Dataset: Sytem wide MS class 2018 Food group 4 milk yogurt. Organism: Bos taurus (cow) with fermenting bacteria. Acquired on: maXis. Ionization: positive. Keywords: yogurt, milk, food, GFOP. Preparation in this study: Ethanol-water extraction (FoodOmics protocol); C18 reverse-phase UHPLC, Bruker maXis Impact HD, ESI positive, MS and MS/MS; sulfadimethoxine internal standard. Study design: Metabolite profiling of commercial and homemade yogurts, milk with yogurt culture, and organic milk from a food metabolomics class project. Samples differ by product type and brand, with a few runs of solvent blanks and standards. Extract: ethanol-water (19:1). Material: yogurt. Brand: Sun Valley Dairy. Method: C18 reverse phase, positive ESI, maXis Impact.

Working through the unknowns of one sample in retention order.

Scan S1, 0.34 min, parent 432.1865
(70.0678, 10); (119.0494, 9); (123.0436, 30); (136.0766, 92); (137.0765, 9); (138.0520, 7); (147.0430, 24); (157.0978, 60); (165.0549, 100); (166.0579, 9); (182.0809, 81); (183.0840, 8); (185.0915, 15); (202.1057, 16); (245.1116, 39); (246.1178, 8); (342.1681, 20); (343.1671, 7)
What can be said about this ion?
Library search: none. No confident formula. Low-mass fragments fit 157.0978 C7H13N2O2+, 136.0766 C8H10NO+. Possible markers: 136.0766 (tyrosine immonium).

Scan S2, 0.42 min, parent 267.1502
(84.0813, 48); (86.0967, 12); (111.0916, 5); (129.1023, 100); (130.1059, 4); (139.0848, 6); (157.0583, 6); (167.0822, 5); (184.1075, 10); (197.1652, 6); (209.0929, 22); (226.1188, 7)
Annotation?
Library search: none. Ranked ion formulas (unconfirmed): C17H19N2O+, score 0.35. Low-mass fragments fit 86.0967 C5H12N+, 84.0813 C5H10N+. Possible markers: 84.0813 (lysine or pipecolate immonium).

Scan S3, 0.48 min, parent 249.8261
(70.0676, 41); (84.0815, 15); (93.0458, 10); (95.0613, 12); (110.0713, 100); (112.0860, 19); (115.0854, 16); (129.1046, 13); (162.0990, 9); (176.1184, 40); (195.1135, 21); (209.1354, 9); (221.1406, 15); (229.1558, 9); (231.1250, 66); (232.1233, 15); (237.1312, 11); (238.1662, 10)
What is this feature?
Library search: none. No confident formula.

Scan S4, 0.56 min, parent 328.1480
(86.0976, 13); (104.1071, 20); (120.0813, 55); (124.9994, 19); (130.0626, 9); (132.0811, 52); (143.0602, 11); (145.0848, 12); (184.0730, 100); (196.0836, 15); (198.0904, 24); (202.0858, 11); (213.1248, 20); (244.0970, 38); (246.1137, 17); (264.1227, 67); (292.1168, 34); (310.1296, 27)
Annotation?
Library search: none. No confident formula. Low-mass fragments fit 143.0602 C9H7N2+, 132.0811 C9H10N+, 120.0813 C8H10N+, 104.1071 C5H14NO+. Possible markers: 120.0813 (phenylalanine immonium), 104.1071 (choline).

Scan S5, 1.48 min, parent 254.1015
(91.0551, 12) = C7H7+; (119.0506, 16); (123.0443, 8) = C7H7O2+; (136.0761, 100) = C8H10NO+; (137.0789, 5); (147.0424, 6); (165.0551, 7) = C9H9O3+ (C3H7NO2 lost)
What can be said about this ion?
Tentatively N-Lactoyl-tyrosine (N-Lac-Tyr), CC(O)C(=O)NC(Cc1ccc(O)cc1)C(=O)O (C12H15NO5, [M+H]+). Class: Carboxylic acids and derivatives.
Chance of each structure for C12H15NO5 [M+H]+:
0.67 N-Lactoyl-tyrosine (N-Lac-Tyr), CC(O)C(=O)NC(Cc1ccc(O)cc1)C(=O)O
0.33 something else

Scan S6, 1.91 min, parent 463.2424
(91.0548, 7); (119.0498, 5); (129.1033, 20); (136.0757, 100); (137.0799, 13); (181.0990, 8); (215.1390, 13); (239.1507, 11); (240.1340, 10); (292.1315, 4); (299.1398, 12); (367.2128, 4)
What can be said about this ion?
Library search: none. No confident formula. Low-mass fragments fit 129.1033 C6H13N2O+, 91.0548 C7H7+.

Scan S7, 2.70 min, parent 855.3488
(187.1455, 11) = C9H19N2O2+; (217.1189, 70); (286.1783, 11); (299.1376, 12); (327.1303, 49); (425.1074, 21); (513.2666, 20); (523.2518, 16); (541.2623, 84); (542.2642, 42); (543.2455, 26); (611.2454, 19); (639.2388, 100); (640.2404, 33); (641.2448, 9); (757.3735, 28) = C32H53N8O13+ (H3PO4 lost); (758.3710, 12); (855.3495, 67) = C32H56N8O17P+ precursor
Which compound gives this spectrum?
Tentative composition C32H56N8O17P+.

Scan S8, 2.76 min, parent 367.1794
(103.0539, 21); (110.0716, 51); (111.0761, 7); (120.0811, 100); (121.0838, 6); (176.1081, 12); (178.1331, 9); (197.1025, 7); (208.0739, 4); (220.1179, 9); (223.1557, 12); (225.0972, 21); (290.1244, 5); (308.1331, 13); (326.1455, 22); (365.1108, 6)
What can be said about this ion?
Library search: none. No confident formula. Low-mass fragments fit 120.0811 C8H10N+, 110.0716 C5H8N3+, 103.0539 C8H7+. Possible markers: 120.0811 (phenylalanine immonium), 110.0716 (histidine immonium).

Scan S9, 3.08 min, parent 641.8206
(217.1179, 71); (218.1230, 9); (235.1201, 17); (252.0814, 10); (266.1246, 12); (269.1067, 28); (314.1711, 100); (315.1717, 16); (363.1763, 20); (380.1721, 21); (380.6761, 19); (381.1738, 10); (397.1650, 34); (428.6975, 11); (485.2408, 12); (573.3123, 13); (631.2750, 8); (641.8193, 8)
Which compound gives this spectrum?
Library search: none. No confident formula.

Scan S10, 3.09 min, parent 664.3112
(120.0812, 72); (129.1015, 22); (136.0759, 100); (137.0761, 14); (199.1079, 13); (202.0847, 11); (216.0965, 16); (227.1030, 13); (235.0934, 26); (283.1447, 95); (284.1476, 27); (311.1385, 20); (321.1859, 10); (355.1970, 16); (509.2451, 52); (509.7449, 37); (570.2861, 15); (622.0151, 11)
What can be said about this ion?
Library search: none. No confident formula. Low-mass fragments fit 120.0812 C8H10N+. Possible markers: 120.0812 (phenylalanine immonium).

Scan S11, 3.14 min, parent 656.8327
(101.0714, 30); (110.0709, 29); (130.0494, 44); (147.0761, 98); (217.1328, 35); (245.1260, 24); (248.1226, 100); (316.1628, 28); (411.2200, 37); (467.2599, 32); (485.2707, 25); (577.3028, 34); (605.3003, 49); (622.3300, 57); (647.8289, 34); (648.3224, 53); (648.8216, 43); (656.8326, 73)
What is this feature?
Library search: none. No confident formula. Low-mass fragments fit 110.0709 C5H8N3+, 101.0714 C4H9N2O+. Possible markers: 110.0709 (histidine immonium).

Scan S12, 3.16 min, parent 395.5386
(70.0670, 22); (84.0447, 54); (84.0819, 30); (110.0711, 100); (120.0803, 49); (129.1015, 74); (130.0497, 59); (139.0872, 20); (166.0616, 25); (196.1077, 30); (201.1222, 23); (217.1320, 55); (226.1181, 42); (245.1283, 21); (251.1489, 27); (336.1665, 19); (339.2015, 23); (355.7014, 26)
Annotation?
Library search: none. No confident formula. Low-mass fragments fit 139.0872 C7H11N2O+, 130.0497 C5H8NO3+, 110.0711 C5H8N3+, 84.0447 C4H6NO+. Possible markers: 110.0711 (histidine immonium), 84.0447 (glutamate or glutamine fragment).

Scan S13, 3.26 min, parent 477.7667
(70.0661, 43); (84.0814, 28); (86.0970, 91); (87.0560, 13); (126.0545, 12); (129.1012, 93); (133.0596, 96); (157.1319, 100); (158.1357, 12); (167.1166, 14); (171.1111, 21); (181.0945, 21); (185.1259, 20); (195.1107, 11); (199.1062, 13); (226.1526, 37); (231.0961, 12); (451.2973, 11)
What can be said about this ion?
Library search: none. No confident formula. Low-mass fragments fit 87.0560 C3H7N2O+, 86.0970 C5H12N+, 84.0814 C5H10N+, 70.0661 C4H8N+. Possible markers: 86.0970 (leucine or isoleucine immonium), 84.0814 (lysine or pipecolate immonium), 70.0661 (proline immonium).

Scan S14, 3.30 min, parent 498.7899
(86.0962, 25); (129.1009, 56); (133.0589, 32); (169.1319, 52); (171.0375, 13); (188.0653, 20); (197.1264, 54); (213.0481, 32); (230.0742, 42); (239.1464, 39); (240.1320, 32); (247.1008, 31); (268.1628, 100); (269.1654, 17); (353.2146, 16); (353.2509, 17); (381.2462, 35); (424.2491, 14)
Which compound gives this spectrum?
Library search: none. No confident formula. Low-mass fragments fit 86.0962 C5H12N+. Possible markers: 86.0962 (leucine or isoleucine immonium).

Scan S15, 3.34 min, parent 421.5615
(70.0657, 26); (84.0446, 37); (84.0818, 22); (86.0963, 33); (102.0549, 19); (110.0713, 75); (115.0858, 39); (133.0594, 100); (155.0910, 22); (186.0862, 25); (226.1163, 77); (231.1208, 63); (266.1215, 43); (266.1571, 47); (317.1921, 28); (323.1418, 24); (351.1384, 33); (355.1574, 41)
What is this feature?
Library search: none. No confident formula. Low-mass fragments fit 110.0713 C5H8N3+, 102.0549 C4H8NO2+, 86.0963 C5H12N+, 84.0818 C5H10N+, 84.0446 C4H6NO+, 70.0657 C4H8N+. Possible markers: 110.0713 (histidine immonium), 86.0963 (leucine or isoleucine immonium), 84.0818 (lysine or pipecolate immonium).

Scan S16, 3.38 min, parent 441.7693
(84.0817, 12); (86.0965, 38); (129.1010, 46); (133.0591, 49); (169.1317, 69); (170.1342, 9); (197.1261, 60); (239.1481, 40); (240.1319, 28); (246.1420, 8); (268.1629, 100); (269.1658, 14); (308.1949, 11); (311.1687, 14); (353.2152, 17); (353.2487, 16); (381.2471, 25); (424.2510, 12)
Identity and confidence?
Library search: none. No confident formula. Low-mass fragments fit 86.0965 C5H12N+, 84.0817 C5H10N+. Possible markers: 86.0965 (leucine or isoleucine immonium).

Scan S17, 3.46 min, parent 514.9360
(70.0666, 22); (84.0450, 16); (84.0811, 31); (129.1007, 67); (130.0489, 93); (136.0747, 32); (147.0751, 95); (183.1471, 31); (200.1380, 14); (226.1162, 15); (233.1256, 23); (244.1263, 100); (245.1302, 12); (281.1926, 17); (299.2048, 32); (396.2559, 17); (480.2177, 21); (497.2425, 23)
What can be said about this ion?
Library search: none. No confident formula. Low-mass fragments fit 84.0811 C5H10N+, 84.0450 C4H6NO+. Possible markers: 84.0811 (lysine or pipecolate immonium), 84.0450 (glutamate or glutamine fragment).

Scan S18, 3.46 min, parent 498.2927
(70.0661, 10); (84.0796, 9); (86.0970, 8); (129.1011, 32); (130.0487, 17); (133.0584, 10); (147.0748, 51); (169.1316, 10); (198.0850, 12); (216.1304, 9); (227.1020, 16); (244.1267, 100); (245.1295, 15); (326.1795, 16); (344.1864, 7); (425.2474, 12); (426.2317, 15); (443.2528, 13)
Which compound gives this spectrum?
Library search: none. No confident formula. Low-mass fragments fit 86.0970 C5H12N+, 70.0661 C4H8N+.

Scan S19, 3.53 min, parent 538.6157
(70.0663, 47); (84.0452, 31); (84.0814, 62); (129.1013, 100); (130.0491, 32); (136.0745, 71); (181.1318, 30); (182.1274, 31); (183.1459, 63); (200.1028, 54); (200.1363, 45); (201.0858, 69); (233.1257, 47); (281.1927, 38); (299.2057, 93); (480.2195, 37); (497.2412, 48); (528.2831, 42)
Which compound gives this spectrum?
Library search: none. No confident formula. Low-mass fragments fit 84.0814 C5H10N+, 84.0452 C4H6NO+. Possible markers: 84.0814 (lysine or pipecolate immonium), 84.0452 (glutamate or glutamine fragment).

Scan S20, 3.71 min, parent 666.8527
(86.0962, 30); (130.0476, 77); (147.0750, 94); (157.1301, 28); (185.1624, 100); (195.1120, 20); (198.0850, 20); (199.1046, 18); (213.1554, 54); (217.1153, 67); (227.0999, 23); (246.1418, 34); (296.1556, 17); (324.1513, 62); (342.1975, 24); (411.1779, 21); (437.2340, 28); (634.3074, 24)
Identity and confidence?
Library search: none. No confident formula. Low-mass fragments fit 86.0962 C5H12N+. Possible markers: 86.0962 (leucine or isoleucine immonium).

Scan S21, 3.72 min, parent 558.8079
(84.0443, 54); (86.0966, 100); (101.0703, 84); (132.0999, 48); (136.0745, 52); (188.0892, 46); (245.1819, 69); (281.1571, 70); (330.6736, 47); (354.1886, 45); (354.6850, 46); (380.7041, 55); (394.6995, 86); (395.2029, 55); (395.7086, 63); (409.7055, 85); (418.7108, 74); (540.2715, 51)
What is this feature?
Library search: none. No confident formula. Low-mass fragments fit 86.0966 C5H12N+, 84.0443 C4H6NO+. Possible markers: 86.0966 (leucine or isoleucine immonium), 84.0443 (glutamate or glutamine fragment).

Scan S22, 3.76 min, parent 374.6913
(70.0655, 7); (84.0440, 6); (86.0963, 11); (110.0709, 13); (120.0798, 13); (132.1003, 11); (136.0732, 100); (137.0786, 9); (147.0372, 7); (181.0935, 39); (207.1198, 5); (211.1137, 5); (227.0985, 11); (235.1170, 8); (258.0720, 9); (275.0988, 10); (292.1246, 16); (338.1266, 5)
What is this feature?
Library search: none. No confident formula. Low-mass fragments fit 86.0963 C5H12N+, 84.0440 C4H6NO+, 70.0655 C4H8N+.

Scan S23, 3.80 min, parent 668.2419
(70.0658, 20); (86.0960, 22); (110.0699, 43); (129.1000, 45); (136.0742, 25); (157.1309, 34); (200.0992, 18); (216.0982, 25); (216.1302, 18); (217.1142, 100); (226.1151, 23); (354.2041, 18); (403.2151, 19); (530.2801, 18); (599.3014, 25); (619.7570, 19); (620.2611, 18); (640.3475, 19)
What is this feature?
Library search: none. No confident formula. Low-mass fragments fit 86.0960 C5H12N+, 70.0658 C4H8N+. Possible markers: 86.0960 (leucine or isoleucine immonium), 70.0658 (proline immonium).

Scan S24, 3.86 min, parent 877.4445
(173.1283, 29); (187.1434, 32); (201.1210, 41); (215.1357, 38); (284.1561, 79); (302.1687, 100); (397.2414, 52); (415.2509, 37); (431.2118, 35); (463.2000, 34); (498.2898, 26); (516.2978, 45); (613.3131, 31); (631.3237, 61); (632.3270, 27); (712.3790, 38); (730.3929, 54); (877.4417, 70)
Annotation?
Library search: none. No confident formula.

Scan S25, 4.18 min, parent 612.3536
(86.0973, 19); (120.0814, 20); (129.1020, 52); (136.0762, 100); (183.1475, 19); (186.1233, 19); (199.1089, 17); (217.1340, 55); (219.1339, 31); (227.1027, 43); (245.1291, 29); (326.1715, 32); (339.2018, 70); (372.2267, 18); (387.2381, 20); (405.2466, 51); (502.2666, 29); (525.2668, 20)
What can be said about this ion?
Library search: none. No confident formula. Low-mass fragments fit 136.0762 C8H10NO+, 120.0814 C8H10N+, 86.0973 C5H12N+. Possible markers: 136.0762 (tyrosine immonium), 120.0814 (phenylalanine immonium), 86.0973 (leucine or isoleucine immonium).
